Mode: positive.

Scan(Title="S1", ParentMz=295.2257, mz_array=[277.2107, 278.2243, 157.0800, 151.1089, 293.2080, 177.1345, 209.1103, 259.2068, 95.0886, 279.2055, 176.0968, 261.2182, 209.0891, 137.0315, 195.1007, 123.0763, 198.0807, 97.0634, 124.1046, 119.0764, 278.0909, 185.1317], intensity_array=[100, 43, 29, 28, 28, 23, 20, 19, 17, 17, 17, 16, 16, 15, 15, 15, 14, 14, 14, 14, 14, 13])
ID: Neutral losses: 2 H2O to 259.2068. Best ion formula, uncertain: C18H31O3+. Some main peaks are unassigned, so the spectrum may be mixed. Retention 281 s.

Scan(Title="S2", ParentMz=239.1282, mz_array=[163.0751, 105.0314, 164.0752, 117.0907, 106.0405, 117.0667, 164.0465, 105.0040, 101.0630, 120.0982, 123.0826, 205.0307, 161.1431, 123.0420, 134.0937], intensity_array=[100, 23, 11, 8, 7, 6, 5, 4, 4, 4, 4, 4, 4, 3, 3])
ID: Likely formula C13H18O4 ([M+H]+, ion C13H19O4+). Class: Benzene and substituted derivatives. A better scan would help confirm this. (p = 0.93). Retention 277 s.
Chance of each structure for C13H18O4 [M+H]+: 1-(2-hydroxypropoxy)propan-2-yl benzoate, CC(O)COCC(C)OC(=O)c1ccccc1 0.17; 1-(1-hydroxypropan-2-yloxy)propan-2-yl benzoate, CC(CO)OCC(C)OC(=O)c1ccccc1 0.08; 2-(2-hydroxypropoxy)propyl benzoate, CC(O)COC(C)COC(=O)c1ccccc1 0.08; 3-(3-hydroxypropoxy)propyl benzoate, O=C(OCCCOCCCO)c1ccccc1 0.05; 2-(1-hydroxypropan-2-yloxy)propyl benzoate, CC(CO)OC(C)COC(=O)c1ccccc1 0.04; other 0.58

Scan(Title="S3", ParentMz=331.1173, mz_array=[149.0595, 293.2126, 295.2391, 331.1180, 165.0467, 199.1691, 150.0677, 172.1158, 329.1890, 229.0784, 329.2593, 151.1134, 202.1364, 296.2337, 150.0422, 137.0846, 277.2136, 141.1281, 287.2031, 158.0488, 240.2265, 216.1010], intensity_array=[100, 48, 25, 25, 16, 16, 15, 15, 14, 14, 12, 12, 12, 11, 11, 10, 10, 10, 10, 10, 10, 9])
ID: Best ion formula, uncertain: C18H19O6+. A better scan would help confirm this. Retention 279 s.

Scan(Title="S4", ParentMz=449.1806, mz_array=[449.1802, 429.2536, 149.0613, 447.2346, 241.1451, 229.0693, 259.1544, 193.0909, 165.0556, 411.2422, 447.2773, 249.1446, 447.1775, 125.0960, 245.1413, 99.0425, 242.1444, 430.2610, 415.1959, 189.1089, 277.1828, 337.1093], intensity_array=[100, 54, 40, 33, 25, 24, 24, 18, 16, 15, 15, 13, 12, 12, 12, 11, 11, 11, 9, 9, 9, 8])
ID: Neutral losses: H2S to 415.1959. Retention 273 s.

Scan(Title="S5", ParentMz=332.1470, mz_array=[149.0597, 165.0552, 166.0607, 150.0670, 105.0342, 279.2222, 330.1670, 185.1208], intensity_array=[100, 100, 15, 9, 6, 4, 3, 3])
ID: Best ion formula, uncertain: C18H22NO5+. A better scan would help confirm this. (p = 0.86). Retention 280 s.

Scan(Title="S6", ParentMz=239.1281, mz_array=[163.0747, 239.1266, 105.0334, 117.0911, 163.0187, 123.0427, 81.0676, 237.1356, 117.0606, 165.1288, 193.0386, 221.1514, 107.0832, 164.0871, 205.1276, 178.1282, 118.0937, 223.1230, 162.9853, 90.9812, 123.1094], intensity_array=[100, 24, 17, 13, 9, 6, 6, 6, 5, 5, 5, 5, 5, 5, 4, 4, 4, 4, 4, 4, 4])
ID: Likely formula C13H18O4 ([M+H]+, ion C13H19O4+). Class: Benzene and substituted derivatives. A better scan would help confirm this. (p = 0.93). Retention 286 s.
Chance of each structure for C13H18O4 [M+H]+: 1-(2-hydroxypropoxy)propan-2-yl benzoate, CC(O)COCC(C)OC(=O)c1ccccc1 0.30; 3-(3-hydroxypropoxy)propyl benzoate, O=C(OCCCOCCCO)c1ccccc1 0.11; 2-(2-hydroxypropoxy)propyl benzoate, CC(O)COC(C)COC(=O)c1ccccc1 0.05; 1-(1-hydroxypropan-2-yloxy)propan-2-yl benzoate, CC(CO)OCC(C)OC(=O)c1ccccc1 0.05; 2-(1-hydroxypropan-2-yloxy)propyl benzoate, CC(CO)OC(C)COC(=O)c1ccccc1 0.03; other 0.46

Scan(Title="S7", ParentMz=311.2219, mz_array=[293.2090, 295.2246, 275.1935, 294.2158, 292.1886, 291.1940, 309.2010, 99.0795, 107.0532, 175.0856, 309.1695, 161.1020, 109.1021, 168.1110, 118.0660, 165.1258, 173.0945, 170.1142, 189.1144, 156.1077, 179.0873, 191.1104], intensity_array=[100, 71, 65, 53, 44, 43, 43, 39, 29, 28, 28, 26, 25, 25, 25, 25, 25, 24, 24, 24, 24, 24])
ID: Best ion formula, uncertain: C18H31O4+. A better scan would help confirm this. Some main peaks are unassigned, so the spectrum may be mixed. Retention 273 s.

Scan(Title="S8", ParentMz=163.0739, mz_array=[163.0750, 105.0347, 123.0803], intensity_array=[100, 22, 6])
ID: Likely formula C10H10O2 ([M+H]+, ion C10H11O2+). (p = 0.76). Retention 276 s.
Chance of each structure for C10H10O2 [M+H]+: Allyl benzoate, C=CCOC(=O)c1ccccc1 0.06; Benzoylacetone, CC(=O)CC(=O)c1ccccc1 0.06; [6-(2-methoxyethenyl)cyclohexa-2,4-dien-1-ylidene]methanone, COC=CC1C=CC=CC1=C=O 0.03; other 0.85

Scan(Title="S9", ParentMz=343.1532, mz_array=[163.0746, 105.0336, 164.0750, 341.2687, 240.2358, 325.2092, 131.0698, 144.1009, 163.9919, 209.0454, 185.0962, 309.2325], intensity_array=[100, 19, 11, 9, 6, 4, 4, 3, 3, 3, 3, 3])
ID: [M+H]+ of C20H22O5; best candidate, uncertain: Di(propylene glycol) dibenzoate, CC(COCC(C)OC(=O)c1ccccc1)OC(=O)c1ccccc1. Class: Benzene and substituted derivatives. (p = 0.56). Retention 283 s.
Chance of each structure for C20H22O5 [M+H]+: Di(propylene glycol) dibenzoate, CC(COCC(C)OC(=O)c1ccccc1)OC(=O)c1ccccc1 0.56; 2-(2-benzoyloxypropoxy)propyl benzoate, CC(COC(=O)c1ccccc1)OCC(C)OC(=O)c1ccccc1 0.11; 3-(3-benzoyloxypropoxy)propyl benzoate, O=C(OCCCOCCCOC(=O)c1ccccc1)c1ccccc1 0.10; 2-(1-benzoyloxypropan-2-yloxy)propyl benzoate, CC(COC(=O)c1ccccc1)OC(C)COC(=O)c1ccccc1 0.09; other 0.14

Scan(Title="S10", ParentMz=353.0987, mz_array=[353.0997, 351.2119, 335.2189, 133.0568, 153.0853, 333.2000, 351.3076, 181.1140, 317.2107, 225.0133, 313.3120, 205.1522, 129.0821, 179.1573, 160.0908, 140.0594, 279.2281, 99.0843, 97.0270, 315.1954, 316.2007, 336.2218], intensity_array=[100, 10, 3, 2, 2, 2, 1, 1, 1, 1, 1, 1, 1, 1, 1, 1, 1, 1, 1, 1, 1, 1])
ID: Best ion formula, uncertain: C18H18NaO6+. Another ion of the same compound would help confirm this. Retention 281 s.

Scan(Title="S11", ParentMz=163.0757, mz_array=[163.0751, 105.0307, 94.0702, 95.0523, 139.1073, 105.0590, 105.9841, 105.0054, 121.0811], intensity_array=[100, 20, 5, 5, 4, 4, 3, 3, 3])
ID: The ion is C10H11O2+. A better scan would help confirm this. Retention 281 s.

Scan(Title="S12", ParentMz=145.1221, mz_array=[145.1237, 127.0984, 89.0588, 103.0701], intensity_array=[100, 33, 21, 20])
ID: Neutral losses: C4H8 to 89.0588. Likely formula C8H16O2 ([M+H]+, ion C8H17O2+). Retention 278 s.

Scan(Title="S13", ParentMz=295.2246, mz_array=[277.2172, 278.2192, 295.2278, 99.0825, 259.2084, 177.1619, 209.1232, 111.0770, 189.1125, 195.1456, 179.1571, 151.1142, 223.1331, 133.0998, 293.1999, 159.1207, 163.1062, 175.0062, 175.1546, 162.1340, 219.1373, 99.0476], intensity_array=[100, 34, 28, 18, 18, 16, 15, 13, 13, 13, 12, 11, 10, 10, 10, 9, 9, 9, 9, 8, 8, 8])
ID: Neutral losses: H2O to 277.2172. Best ion formula, uncertain: C18H31O3+. (p = 0.87). Retention 280 s.

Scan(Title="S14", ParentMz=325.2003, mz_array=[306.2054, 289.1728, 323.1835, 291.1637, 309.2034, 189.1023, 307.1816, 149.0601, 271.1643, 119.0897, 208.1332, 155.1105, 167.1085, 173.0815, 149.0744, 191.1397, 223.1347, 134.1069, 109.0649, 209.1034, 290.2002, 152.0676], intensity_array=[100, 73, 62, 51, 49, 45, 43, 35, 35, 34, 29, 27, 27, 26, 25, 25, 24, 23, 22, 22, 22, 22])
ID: The ion is C18H29O5+. A better scan would help confirm this. Retention 276 s.

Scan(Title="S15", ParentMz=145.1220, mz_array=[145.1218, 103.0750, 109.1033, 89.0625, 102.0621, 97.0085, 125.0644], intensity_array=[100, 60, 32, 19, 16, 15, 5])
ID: Neutral losses: C3H6 to 103.0750. The ion is C8H17O2+. A better scan would help confirm this. Retention 276 s.

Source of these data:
Organism or sample type: Homo sapiens
Acquired on: maXis
Sample: treatment: decomposition of donor body outdoors; extract: 80% methanol; material: skin swab; method: reverse phase C18, positive ESI, maXis II; clinical group: deceased
Data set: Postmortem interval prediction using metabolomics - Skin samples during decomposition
